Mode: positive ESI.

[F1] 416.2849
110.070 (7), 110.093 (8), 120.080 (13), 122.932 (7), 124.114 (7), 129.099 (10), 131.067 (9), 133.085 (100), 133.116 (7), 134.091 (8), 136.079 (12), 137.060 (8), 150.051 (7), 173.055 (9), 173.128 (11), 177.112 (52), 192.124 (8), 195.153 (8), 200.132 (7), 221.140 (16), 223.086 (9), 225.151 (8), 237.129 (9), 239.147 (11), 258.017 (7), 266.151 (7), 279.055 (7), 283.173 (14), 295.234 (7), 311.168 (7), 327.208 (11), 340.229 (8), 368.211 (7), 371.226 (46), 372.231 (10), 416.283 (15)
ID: Mass differences fit C2H7N to 371.226. By mass alone: 120.080 C8H10N+. tR 3.0 min.

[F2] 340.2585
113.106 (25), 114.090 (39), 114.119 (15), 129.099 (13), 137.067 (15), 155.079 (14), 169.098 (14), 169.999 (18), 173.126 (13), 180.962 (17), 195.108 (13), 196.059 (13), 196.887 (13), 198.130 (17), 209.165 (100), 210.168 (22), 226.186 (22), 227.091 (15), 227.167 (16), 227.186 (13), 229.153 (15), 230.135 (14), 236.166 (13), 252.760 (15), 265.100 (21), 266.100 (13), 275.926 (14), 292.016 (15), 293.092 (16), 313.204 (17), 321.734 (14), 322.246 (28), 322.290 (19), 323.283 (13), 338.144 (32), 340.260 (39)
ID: Tentative composition C18H34N3O3+. A better scan would help confirm this. Some main peaks are unassigned, so the spectrum may be mixed. tR 3.1 min.

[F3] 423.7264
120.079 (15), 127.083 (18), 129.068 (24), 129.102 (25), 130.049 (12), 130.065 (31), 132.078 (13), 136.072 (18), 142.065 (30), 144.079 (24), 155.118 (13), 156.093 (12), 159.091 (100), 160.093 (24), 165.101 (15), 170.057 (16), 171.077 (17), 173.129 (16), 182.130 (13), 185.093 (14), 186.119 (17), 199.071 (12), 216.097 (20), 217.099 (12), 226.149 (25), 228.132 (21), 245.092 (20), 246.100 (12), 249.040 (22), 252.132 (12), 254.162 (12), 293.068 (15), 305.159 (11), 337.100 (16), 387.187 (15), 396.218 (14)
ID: By mass alone: 142.065 C10H8N+, 130.065 C9H8N+. Often a marker: 130.065 (indole methylene); isomers are possible. tR 3.0 min.

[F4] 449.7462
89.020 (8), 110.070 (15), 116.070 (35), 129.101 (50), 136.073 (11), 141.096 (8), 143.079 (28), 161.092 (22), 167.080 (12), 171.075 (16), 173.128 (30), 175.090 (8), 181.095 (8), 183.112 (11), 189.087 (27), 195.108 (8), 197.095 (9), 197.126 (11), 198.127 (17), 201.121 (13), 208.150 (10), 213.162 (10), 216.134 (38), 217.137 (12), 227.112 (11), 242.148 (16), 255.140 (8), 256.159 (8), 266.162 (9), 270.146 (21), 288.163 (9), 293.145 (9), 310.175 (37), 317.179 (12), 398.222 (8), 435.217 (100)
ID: By mass alone: 116.070 C5H10NO2+. tR 3.1 min.

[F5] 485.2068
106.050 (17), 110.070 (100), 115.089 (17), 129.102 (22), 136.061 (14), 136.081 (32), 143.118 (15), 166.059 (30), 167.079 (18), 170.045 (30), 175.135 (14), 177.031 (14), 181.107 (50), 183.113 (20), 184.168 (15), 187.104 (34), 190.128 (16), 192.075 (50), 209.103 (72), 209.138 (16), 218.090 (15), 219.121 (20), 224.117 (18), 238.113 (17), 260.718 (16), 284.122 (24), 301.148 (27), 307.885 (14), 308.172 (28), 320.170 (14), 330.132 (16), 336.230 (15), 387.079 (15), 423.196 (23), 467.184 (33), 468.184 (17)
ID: By mass alone: 106.050 C3H8NO3+. tR 2.7 min.

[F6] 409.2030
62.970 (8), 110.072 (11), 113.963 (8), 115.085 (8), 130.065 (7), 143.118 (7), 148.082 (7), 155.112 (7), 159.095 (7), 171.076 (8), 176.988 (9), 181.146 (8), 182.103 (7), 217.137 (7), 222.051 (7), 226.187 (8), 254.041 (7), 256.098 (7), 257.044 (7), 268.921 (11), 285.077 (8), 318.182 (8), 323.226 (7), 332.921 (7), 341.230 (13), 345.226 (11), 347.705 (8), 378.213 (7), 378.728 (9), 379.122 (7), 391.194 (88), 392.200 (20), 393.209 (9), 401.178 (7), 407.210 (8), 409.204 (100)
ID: Mass differences fit H2O to 391.194. By mass alone: 130.065 C9H8N+, 115.085 C5H11N2O+. tR 2.7 min.

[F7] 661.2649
130.049 (18, C5H8NO3+), 157.132 (6), 158.044 (63, C6H8NO4+), 159.047 (7), 161.088 (9), 185.055 (9), 201.122 (13, C9H17N2O3+), 203.065 (32), 229.119 (6), 231.062 (64), 232.062 (11), 252.096 (6, C11H14N3O4+), 255.060 (7), 273.070 (87), 274.077 (15), 274.175 (7, C12H24N3O4+), 298.144 (11, C18H20NO3+), 316.145 (12), 324.081 (16), 342.092 (12), 343.094 (6), 346.091 (8), 352.073 (6), 360.105 (22), 361.116 (6), 370.084 (18), 371.099 (6), 388.096 (100), 389.102 (14), 455.173 (8), 473.189 (31), 474.189 (7), 501.183 (21), 502.188 (7), 572.211 (9, C24H34N3O13+ loss of C2H7N3O), 602.019 (6)
ID: Tentative composition C26H41N6O14+. tR 3.0 min.

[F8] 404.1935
105.074 (13), 112.088 (11), 115.084 (11), 117.964 (12), 130.065 (11, C9H8N+), 132.081 (28, C9H10N+), 144.079 (29, C10H10N+), 154.048 (10), 159.090 (100, C10H11N2+), 160.094 (16), 160.996 (9), 179.015 (9), 179.143 (11, C12H19O+), 183.040 (11, C7H7N2O4+), 184.115 (9), 187.084 (10), 189.122 (9, C8H17N2O3+), 204.080 (12, C15H10N+), 217.094 (11), 223.065 (11), 229.072 (9, C11H9N4O2+), 230.126 (11), 232.060 (10, C12H10NO4+), 241.020 (9), 245.088 (50, C8H13N4O5+), 247.125 (10), 255.072 (12, C9H11N4O5+), 258.126 (15), 258.183 (11), 263.139 (10, C14H19N2O3+), 264.067 (9), 281.938 (14), 292.240 (10), 298.169 (10), 324.080 (12), 361.683 (12)
ID: Tentative composition C19H26N5O5+. A better scan would help confirm this. tR 1.7 min.
Ranked candidates for C19H25N5O5 [M+H]+: CC(N)C(=O)NC(C)C(=O)NC(Cc1c[nH]c2ccccc12)C(=O)NCC(=O)O (in silico) (0.10) | something else (0.90)

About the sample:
Organism or sample type: Homo sapiens
MS platform: maXis
Material: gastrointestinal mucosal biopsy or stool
Method: aqueous extract, maXis
Project: Human dataset
Tags: Human, Gastrointestinal tract
